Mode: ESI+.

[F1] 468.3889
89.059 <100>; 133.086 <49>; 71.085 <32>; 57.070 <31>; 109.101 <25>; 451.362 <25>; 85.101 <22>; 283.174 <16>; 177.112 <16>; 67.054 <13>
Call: Tentatively Hexaethylene glycol monododecyl ether, CCCCCCCCCCCCOCCOCCOCCOCCOCCOCCO or a related isomer (C24H50O7, [M+NH4]+). Likely class: Organooxygen compounds. Estimated probability 0.55. Retention 7.3 min.
Annotated peaks: m/z 57.070 C4H9+; m/z 67.054 C5H7+; m/z 71.085 C5H11+; m/z 85.101 C6H13+; m/z 109.101 C8H13+; m/z 283.174 C12H27O7+; m/z 451.362 C24H51O7+
Structure candidates for C24H50O7 [M+NH4]+, most likely first: Hexaethylene glycol monododecyl ether, CCCCCCCCCCCCOCCOCCOCCOCCOCCOCCO: 55%; other: 45%

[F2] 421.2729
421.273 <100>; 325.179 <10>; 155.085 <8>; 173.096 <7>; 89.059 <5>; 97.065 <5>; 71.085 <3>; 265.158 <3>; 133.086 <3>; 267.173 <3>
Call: Composition C28H37O3+; not identified further. This scan alone may not settle the call. Estimated probability 0.91. Retention 7.4 min.
Annotated peaks: m/z 71.085 C5H11+; m/z 97.065 C6H9O+; m/z 155.085 C12H11+; m/z 173.096 C12H13O+; m/z 265.158 C19H21O+; m/z 267.173 C19H23O+; m/z 325.179 C21H25O3+; m/z 421.273 precursor

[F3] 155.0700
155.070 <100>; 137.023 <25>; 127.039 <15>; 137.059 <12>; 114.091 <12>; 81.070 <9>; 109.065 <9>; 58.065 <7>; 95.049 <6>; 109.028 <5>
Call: Likely formula C8H10O3 ([M+H]+, ion C8H11O3+). Estimated probability 0.77. Retention 7.8 min.
Annotated peaks: m/z 81.070 C6H9+; m/z 95.049 C6H7O+; m/z 109.028 C6H5O2+; m/z 109.065 C7H9O+; m/z 127.039 C6H7O3+; m/z 137.059 C8H9O2+; m/z 155.070 precursor

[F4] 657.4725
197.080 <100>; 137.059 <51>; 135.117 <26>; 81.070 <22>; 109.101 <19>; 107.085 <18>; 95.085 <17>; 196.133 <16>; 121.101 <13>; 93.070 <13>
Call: By mass alone: 135.117 C10H15+, 109.101 C8H13+, 107.085 C8H11+, 95.085 C7H11+, 93.070 C7H9+, 81.070 C6H9+. No confident formula. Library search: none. Retention 7.4 min.

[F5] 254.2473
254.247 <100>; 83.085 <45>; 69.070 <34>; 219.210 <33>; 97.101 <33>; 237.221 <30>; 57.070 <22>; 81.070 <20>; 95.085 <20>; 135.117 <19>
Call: Likely formula C16H31NO ([M+H]+, ion C16H32NO+). Likely class: Fatty Acyls. Estimated probability 0.75. Retention 7.2 min.
Annotated peaks: m/z 57.070 C4H9+; m/z 69.070 C5H9+; m/z 81.070 C6H9+; m/z 83.085 C6H11+; m/z 95.085 C7H11+; m/z 97.101 C7H13+; m/z 135.117 C10H15+; m/z 219.210 C16H27+; m/z 237.221 C16H29O+; m/z 254.247 precursor

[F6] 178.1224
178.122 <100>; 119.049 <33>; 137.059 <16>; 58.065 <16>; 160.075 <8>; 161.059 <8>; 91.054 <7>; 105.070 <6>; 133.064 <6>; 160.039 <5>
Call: Likely formula C11H15NO ([M+H]+, ion C11H16NO+). This scan alone may not settle the call. Estimated probability 0.89. Retention 7.7 min.
Annotated peaks: m/z 58.065 C3H8N+; m/z 91.054 C7H7+; m/z 105.070 C8H9+; m/z 119.049 C8H7O+; m/z 133.064 C9H9O+; m/z 178.122 precursor

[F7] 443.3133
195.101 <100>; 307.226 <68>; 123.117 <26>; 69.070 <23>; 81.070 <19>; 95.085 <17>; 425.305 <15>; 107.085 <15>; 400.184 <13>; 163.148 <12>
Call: Composition C28H43O4+; not identified further. This scan alone may not settle the call. Estimated probability 0.91. Retention 7.3 min.
Annotated peaks: m/z 69.070 C5H9+; m/z 81.070 C6H9+; m/z 95.085 C7H11+; m/z 107.085 C8H11+; m/z 123.117 C9H15+; m/z 163.148 C12H19+; m/z 195.101 C11H15O3+; m/z 307.226 C19H31O3+; m/z 425.305 C28H41O3+

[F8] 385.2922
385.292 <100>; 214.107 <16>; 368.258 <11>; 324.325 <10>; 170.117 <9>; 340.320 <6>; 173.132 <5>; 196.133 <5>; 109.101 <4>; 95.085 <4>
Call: Composition C20H42NaO5+; not identified further. This ion alone may not settle the call. Retention 7.3 min.

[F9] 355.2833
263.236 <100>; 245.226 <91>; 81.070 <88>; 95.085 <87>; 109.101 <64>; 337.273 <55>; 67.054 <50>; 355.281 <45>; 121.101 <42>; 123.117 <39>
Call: Likely formula C21H38O4 ([M+H]+, ion C21H39O4+). Estimated probability 0.97. Retention 7.7 min.
Annotated peaks: m/z 67.054 C5H7+; m/z 81.070 C6H9+; m/z 95.085 C7H11+; m/z 109.101 C8H13+; m/z 123.117 C9H15+; m/z 245.226 C18H29+; m/z 263.236 C18H31O+; m/z 337.273 C21H37O3+; m/z 355.281 precursor

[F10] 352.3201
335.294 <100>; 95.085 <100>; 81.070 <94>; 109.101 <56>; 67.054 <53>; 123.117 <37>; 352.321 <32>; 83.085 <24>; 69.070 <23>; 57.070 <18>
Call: A weak lead: FA 22:3, C22H38O2, [M+NH4]+. Estimated probability 0.54. Retention 7.7 min.
Annotated peaks: m/z 57.070 C4H9+; m/z 67.054 C5H7+; m/z 69.070 C5H9+; m/z 81.070 C6H9+; m/z 83.085 C6H11+; m/z 95.085 C7H11+; m/z 109.101 C8H13+; m/z 123.117 C9H15+; m/z 335.294 C22H39O2+; m/z 352.321 precursor

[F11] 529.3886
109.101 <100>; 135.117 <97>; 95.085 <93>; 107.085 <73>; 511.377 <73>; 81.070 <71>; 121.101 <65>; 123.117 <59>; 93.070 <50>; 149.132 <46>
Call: By mass alone: 149.132 C11H17+, 135.117 C10H15+, 123.117 C9H15+, 109.101 C8H13+, 107.085 C8H11+, 95.085 C7H11+, 93.070 C7H9+, 81.070 C6H9+. No confident formula. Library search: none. Retention 7.2 min.

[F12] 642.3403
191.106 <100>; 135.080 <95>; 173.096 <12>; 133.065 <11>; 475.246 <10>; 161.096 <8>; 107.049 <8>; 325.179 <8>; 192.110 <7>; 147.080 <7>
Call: Likely CC(C)(c1ccc(OCC(O)COc2ccc(C(C)(C)c3ccc(OCC4CO4)cc3)cc2)cc1)c1ccc(OCC2CO2)cc1 (C39H44O7, [M+NH4]+). Likely class: Benzene and substituted derivatives. Estimated probability 0.70. Retention 7.6 min.
Annotated peaks: m/z 107.049 C7H7O+; m/z 133.065 C9H9O+; m/z 135.080 C9H11O+; m/z 147.080 C10H11O+; m/z 161.096 C11H13O+; m/z 173.096 C12H13O+; m/z 191.106 C12H15O2+; m/z 325.179 C21H25O3+; m/z 475.246 C30H35O5+
Structure candidates for C39H44O7 [M+NH4]+, most likely first: CC(C)(c1ccc(OCC(O)COc2ccc(C(C)(C)c3ccc(OCC4CO4)cc3)cc2)cc1)c1ccc(OCC2CO2)cc1: 70%; other: 30%

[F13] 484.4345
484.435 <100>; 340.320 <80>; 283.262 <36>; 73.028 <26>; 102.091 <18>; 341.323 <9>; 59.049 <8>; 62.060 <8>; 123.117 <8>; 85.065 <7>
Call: Ion formula probably C29H58NO4+. Estimated probability 0.88. Retention 7.3 min.
Annotated peaks: m/z 59.049 C3H7O+; m/z 62.060 C2H8NO+; m/z 73.028 C3H5O2+; m/z 85.065 C5H9O+; m/z 102.091 C5H12NO+; m/z 123.117 C9H15+; m/z 283.262 C18H35O2+; m/z 340.320 C21H42NO2+; m/z 484.435 precursor

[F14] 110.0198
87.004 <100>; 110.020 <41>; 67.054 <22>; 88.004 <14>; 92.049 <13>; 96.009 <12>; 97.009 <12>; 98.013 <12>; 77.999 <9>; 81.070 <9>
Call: Reads as magnesium adduct ion (MgC2H4N3O+). This scan alone may not settle the call. Estimated probability 0.89. Retention 7.3 min.

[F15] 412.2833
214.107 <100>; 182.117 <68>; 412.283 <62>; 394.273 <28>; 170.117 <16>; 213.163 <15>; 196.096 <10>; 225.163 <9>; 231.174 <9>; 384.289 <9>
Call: Composition C26H38NO3+; not identified further. Estimated probability 0.99. Retention 7.4 min.
Annotated peaks: m/z 170.117 C9H16NO2+; m/z 182.117 C10H16NO2+; m/z 196.096 C10H14NO3+; m/z 213.163 C16H21+; m/z 225.163 C17H21+; m/z 231.174 C16H23O+; m/z 384.289 C25H38NO2+; m/z 394.273 C26H36NO2+; m/z 412.283 precursor

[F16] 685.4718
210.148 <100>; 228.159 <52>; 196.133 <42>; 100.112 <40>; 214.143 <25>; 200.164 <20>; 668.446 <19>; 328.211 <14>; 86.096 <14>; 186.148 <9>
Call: Likely formula C35H61N3O9 ([M+NH4]+, ion C35H65N4O9+). Likely class: Peptidomimetics. Estimated probability 1.00. Retention 7.8 min.
Annotated peaks: m/z 86.096 C5H12N+; m/z 100.112 C6H14N+; m/z 186.148 C10H20NO2+; m/z 196.133 C11H18NO2+; m/z 200.164 C11H22NO2+; m/z 210.148 C12H20NO2+; m/z 214.143 C11H20NO3+; m/z 228.159 C12H22NO3+; m/z 328.211 C17H30NO5+; m/z 668.446 C35H62N3O9+
Structure candidates for C35H61N3O9 [M+NH4]+, most likely first: Enniatin A1, CCC(C)C1C(=O)OC(C(C)C)C(=O)N(C)C(C(C)CC)C(=O)OC(C(C)C)C(=O)N(C)C(C(C)C)C(=O)OC(C(C)C)C(=O)N1C: 10%; CCC(C)C1C(=O)OC(C(C)C)C(=O)N(C)C(CC(C)C)C(=O)OC(C(C)C)C(=O)N(C)C(C(C)C)C(=O)OC(C(C)C)C(=O)N1C: 3%; other: 87%

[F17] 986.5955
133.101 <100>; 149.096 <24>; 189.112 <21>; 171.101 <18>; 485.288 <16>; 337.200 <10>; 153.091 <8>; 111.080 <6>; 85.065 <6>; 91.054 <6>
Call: Likely CCCc1ccc(C2OC(C(O)CO)C3OC(c4ccc(CCC)cc4)OC(CCC)C3O2)cc1 (C29H40O6, [2M+NH4]+). This ion alone may not settle the call. Estimated probability 0.75. Retention 7.6 min.
Annotated peaks: m/z 85.065 C5H9O+; m/z 91.054 C7H7+ benzyl/tropylium; m/z 111.080 C7H11O+; m/z 133.101 C10H13+; m/z 149.096 C10H13O+; m/z 153.091 C9H13O2+; m/z 171.101 C9H15O3+; m/z 189.112 C9H17O4+; m/z 337.200 C19H29O5+; m/z 485.288 C29H41O6+

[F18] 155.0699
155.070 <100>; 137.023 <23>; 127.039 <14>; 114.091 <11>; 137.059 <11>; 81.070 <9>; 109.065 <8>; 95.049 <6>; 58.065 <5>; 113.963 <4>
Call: Likely formula C8H10O3 ([M+H]+, ion C8H11O3+). Estimated probability 0.77. Retention 7.4 min.
Annotated peaks: m/z 81.070 C6H9+; m/z 95.049 C6H7O+; m/z 109.065 C7H9O+; m/z 127.039 C6H7O3+; m/z 137.059 C8H9O2+; m/z 155.070 precursor

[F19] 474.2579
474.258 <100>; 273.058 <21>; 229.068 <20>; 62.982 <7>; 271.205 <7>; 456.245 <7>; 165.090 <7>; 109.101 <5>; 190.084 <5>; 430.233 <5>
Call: By mass alone: 109.101 C8H13+. No confident formula. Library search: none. Retention 7.5 min.

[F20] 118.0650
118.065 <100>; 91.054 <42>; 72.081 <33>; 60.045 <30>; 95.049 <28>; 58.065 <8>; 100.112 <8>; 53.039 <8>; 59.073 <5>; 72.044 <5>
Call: Ion formula probably C8H8N+. Retention 7.3 min.

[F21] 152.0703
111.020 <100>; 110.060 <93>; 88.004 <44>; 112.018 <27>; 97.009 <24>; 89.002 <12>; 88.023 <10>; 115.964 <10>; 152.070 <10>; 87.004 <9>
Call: Ion formula probably C8H10NO2+. Some main peaks are unassigned, so the spectrum may be mixed. Retention 7.2 min.

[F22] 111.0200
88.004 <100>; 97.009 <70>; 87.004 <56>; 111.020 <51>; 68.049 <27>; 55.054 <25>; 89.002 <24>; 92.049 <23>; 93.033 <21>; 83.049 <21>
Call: No confident formula. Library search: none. Retention 7.7 min.

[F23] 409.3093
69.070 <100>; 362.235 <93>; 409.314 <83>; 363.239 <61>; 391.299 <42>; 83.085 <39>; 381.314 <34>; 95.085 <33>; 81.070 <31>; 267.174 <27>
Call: Precursor loses H2O to 391.299, CO to 381.314. By mass alone: 95.085 C7H11+, 83.085 C6H11+, 81.070 C6H9+, 69.070 C5H9+. No confident formula. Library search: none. Retention 7.2 min.

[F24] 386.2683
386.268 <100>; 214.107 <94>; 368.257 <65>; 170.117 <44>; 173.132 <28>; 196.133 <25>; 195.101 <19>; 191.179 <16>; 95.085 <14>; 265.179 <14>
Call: Likely formula C24H35NO3 ([M+H]+, ion C24H36NO3+). Estimated probability 0.89. Retention 7.2 min.
Annotated peaks: m/z 95.085 C7H11+; m/z 170.117 C9H16NO2+; m/z 173.132 C13H17+; m/z 191.179 C14H23+; m/z 195.101 C11H15O3+; m/z 196.133 C11H18NO2+; m/z 265.179 C16H25O3+; m/z 368.257 C24H34NO2+; m/z 386.268 precursor

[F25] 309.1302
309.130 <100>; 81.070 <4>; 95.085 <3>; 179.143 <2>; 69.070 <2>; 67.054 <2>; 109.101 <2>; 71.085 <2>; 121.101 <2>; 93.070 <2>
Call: Likely formula C14H22O6 ([M+Na]+, ion C14H22NaO6+). Estimated probability 0.73. Retention 7.7 min.
Annotated peaks: m/z 67.054 C5H7+; m/z 69.070 C5H9+; m/z 71.085 C5H11+; m/z 81.070 C6H9+; m/z 93.070 C7H9+; m/z 95.085 C7H11+; m/z 109.101 C8H13+; m/z 179.143 C12H19O+; m/z 309.130 precursor

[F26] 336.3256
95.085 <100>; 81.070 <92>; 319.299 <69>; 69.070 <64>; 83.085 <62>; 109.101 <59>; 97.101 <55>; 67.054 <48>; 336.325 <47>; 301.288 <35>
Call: A weak lead: FA 22:2 amide, C22H41NO, [M+H]+. Estimated probability 0.92. Retention 7.5 min.
Annotated peaks: m/z 67.054 C5H7+; m/z 69.070 C5H9+; m/z 81.070 C6H9+; m/z 83.085 C6H11+; m/z 95.085 C7H11+; m/z 97.101 C7H13+; m/z 109.101 C8H13+; m/z 301.288 C22H37+; m/z 319.299 C22H39O+; m/z 336.325 precursor

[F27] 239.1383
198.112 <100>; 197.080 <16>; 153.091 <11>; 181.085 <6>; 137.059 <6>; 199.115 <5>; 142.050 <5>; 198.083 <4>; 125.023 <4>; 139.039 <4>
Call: Ion formula probably C12H19N2O3+. Estimated probability 0.87. Retention 7.4 min.
Annotated peaks: m/z 137.059 C8H9O2+; m/z 142.050 C6H8NO3+; m/z 153.091 C9H13O2+; m/z 181.085 C10H13O3+; m/z 198.112 C10H16NO3+

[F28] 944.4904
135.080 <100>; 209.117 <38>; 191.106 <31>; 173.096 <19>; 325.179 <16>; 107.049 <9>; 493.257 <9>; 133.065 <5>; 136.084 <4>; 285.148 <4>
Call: Likely formula C57H66O11 ([M+NH4]+, ion C57H70NO11+). Estimated probability 0.85. Retention 7.7 min.
Annotated peaks: m/z 107.049 C7H7O+; m/z 133.065 C9H9O+; m/z 135.080 C9H11O+; m/z 173.096 C12H13O+; m/z 191.106 C12H15O2+; m/z 209.117 C12H17O3+; m/z 325.179 C21H25O3+; m/z 493.257 C30H37O6+
Structure candidates for C57H66O11 [M+NH4]+, most likely first: CC(C)(c1ccc(OCC(O)CO)cc1)c1ccc(OCC(O)COc2ccc(C(C)(C)c3ccc(OCC(O)COc4ccc(C(C)(C)c5ccc(OCC6CO6)cc5)cc4)cc3)cc2)cc1 (in silico): 16%; other: 84%

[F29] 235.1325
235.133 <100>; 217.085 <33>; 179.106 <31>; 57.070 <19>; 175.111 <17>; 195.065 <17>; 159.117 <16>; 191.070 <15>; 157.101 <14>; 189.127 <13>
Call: Composition C14H19O3+; not identified further. Estimated probability 1.00. Retention 7.7 min.
Annotated peaks: m/z 57.070 C4H9+; m/z 157.101 C12H13+; m/z 159.117 C12H15+; m/z 175.111 C12H15O+; m/z 179.106 C11H15O2+; m/z 189.127 C13H17O+; m/z 191.070 C11H11O3+; m/z 235.133 precursor

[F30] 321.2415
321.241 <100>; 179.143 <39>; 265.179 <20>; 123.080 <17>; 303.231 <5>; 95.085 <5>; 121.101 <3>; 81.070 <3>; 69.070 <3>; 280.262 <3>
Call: A weak lead: FA 20:4;O, C20H32O3, [M+H]+. Estimated probability 0.53. Retention 7.5 min.
Annotated peaks: m/z 69.070 C5H9+; m/z 81.070 C6H9+; m/z 95.085 C7H11+; m/z 123.080 C8H11O+; m/z 179.143 C12H19O+; m/z 265.179 C16H25O3+; m/z 303.231 C20H31O2+; m/z 321.241 precursor

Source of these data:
Organism or sample type: Alternaria
MS platform: Q Exactive
Preparation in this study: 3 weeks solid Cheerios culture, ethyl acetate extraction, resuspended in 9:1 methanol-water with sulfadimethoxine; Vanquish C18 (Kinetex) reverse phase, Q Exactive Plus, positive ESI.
Material: fungal culture extract
Method: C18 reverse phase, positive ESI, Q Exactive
Time: 3 weeks
Extract: ethyl acetate
Project: Chemical and Genetic Fungal Diversity
Keywords: LCMS, ALTERNARIA
